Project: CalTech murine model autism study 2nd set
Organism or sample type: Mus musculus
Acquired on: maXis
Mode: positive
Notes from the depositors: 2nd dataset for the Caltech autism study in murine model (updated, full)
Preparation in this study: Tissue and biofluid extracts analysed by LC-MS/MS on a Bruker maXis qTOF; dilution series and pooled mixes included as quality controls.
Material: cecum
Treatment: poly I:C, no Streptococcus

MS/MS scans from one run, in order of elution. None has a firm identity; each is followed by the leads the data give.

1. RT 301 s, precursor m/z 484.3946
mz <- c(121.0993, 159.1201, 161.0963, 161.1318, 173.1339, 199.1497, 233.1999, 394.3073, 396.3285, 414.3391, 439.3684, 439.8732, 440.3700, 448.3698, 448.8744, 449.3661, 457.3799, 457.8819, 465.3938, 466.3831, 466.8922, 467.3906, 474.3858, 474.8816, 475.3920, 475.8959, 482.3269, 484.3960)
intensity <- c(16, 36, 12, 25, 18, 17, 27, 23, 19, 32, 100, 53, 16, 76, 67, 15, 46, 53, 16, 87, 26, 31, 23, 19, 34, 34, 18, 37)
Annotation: Neutral losses: H2O to 466.3831. Formula: undetermined. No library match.

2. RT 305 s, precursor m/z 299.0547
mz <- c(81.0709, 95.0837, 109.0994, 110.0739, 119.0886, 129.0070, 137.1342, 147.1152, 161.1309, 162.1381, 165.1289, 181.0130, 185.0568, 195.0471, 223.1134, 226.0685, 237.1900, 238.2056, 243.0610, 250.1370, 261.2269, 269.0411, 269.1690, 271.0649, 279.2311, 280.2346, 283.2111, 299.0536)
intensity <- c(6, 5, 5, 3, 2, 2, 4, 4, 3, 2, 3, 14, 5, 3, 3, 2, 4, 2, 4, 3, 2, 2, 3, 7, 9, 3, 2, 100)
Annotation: Ion C16H11O6+, likely [M+H]+ of C16H10O6; structure open.

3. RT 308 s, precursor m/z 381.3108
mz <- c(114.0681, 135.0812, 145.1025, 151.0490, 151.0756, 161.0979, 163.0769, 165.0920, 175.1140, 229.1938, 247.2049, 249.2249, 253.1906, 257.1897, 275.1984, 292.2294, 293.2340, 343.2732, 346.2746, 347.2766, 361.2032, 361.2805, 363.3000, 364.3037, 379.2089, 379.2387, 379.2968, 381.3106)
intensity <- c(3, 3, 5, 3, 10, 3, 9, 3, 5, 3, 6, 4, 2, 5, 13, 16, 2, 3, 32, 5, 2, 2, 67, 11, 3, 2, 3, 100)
ann <- c(NA, "C9H11O+", NA, NA, "C9H11O2+", NA, NA, NA, NA, NA, "C17H27O+ loss of C5H14N2O2", NA, NA, NA, NA, NA, NA, NA, "C22H36NO2+ loss of H2O + NH3", NA, NA, NA, "C22H39N2O2+ loss of H2O", NA, NA, NA, NA, "C22H41N2O3+ precursor")
Annotation: Tentative composition C22H41N2O3+. Estimated probability 0.82.

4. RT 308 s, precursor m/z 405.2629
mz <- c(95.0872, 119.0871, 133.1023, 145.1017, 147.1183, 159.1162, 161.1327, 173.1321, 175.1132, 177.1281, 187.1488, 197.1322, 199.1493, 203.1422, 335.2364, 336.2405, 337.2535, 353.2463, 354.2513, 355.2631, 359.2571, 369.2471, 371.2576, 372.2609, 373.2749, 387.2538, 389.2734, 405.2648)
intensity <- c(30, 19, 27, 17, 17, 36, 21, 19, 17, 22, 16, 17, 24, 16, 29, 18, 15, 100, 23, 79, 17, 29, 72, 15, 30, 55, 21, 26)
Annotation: Composition C24H37O5+; not identified further.

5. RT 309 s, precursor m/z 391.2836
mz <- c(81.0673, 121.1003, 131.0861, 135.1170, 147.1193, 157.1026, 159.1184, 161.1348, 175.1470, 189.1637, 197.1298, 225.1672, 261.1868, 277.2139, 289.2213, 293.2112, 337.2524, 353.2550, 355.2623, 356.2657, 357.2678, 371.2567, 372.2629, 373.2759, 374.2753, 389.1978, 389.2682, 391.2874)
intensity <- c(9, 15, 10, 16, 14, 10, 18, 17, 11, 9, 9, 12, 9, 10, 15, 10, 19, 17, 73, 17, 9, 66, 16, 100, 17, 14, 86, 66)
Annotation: Neutral losses: 2 H2O to 355.2623, 3 H2O to 337.2524. Fragments with one fitting formula: 135.1170 C10H15+, 131.0861 C10H11+. Formula: undetermined. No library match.

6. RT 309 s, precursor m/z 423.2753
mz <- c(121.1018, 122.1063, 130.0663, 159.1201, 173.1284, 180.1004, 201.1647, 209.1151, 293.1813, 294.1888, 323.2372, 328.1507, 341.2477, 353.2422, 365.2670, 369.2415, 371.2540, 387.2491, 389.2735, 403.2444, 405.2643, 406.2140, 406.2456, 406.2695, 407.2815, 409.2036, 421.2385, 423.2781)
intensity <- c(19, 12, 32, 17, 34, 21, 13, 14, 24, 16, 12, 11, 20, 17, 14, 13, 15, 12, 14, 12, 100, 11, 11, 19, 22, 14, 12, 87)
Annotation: Neutral losses: H2O to 405.2643. Fragments with one fitting formula: 173.1284 C8H17N2O2+. Formula: undetermined. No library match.

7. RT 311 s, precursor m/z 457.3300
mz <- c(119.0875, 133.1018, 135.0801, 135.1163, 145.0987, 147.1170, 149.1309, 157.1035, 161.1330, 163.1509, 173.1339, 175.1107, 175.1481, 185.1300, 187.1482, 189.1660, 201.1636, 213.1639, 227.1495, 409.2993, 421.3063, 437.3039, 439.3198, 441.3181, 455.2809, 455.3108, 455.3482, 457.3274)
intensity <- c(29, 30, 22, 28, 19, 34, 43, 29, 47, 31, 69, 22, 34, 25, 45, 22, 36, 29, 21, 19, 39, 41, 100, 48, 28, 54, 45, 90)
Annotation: Neutral losses: H2O to 439.3198. Fragments with one fitting formula: 161.1330 C12H17+, 147.1170 C11H15+, 135.1163 C10H15+, 135.0801 C9H11O+. Formula: undetermined. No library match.

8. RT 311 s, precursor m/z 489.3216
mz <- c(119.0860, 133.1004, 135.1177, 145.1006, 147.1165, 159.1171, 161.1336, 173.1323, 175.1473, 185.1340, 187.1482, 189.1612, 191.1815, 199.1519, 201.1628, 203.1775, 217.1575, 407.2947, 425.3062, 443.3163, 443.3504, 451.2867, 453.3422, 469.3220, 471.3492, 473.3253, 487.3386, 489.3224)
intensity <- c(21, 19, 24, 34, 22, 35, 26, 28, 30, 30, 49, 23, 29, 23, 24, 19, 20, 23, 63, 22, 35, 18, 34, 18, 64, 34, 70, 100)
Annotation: Composition C29H45O6+; not identified further.

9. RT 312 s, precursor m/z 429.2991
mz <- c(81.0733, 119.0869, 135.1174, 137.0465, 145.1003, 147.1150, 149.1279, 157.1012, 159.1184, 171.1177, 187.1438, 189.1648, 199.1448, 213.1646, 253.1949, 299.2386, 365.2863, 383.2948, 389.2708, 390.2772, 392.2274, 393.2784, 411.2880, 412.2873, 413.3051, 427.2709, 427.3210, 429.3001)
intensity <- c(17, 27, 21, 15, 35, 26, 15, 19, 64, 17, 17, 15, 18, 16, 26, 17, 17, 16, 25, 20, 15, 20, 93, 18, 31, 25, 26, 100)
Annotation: Composition C27H41O4+; not identified further.

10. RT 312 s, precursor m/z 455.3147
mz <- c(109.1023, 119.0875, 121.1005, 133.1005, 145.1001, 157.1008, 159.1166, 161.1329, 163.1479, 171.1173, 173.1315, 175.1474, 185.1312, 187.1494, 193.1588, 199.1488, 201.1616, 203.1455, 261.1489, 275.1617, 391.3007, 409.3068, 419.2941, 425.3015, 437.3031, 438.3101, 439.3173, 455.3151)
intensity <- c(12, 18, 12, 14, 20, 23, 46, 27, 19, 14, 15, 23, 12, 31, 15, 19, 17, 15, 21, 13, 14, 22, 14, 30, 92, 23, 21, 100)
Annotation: Composition C29H43O4+; not identified further.

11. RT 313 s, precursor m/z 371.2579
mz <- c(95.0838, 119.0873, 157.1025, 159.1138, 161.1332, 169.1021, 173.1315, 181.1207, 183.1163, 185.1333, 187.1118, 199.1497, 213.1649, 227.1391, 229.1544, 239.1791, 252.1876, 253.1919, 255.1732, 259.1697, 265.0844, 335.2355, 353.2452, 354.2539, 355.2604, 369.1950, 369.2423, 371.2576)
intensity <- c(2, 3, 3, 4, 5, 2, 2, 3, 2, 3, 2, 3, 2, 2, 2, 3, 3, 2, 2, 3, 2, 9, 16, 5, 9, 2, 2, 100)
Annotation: Composition C24H35O3+; not identified further. Possibly formed in the source.

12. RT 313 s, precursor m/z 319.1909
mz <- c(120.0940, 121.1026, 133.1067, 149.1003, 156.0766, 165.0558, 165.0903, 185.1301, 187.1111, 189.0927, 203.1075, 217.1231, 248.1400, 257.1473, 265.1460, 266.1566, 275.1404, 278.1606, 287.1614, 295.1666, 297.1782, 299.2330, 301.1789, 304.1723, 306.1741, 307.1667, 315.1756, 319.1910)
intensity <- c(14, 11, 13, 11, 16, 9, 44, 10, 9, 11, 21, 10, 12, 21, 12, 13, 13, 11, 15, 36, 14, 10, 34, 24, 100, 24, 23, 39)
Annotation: Composition C19H27O4+; not identified further. A better scan would help confirm this. Much of the strong signal is not assigned to this ion.

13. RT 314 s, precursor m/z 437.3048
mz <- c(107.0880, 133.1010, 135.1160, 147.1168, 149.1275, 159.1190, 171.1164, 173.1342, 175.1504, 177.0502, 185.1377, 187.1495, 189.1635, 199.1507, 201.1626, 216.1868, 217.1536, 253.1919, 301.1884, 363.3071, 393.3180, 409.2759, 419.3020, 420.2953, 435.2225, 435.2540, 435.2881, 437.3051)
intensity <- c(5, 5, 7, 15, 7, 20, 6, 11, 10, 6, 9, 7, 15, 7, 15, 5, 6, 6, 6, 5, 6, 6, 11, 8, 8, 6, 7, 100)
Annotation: Tentative composition C29H41O3+.

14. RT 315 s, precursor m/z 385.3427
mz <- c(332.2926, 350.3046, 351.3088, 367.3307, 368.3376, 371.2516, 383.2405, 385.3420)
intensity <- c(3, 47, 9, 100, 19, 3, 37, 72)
ann <- c(NA, "C22H40NO2+ loss of H2O + NH3", NA, "C22H43N2O2+ loss of H2O", NA, NA, NA, "C22H45N2O3+ precursor")
Annotation: Tentative composition C22H45N2O3+. Estimated probability 0.72.

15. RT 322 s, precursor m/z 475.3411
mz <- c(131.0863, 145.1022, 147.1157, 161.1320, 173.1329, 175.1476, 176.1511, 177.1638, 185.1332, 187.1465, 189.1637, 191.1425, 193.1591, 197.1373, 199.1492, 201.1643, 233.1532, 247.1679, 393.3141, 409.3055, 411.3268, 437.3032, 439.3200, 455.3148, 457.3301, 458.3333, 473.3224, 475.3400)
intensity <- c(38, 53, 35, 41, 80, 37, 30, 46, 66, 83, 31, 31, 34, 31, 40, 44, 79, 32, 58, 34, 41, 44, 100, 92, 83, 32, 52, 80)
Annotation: Tentative composition C29H47O5+.
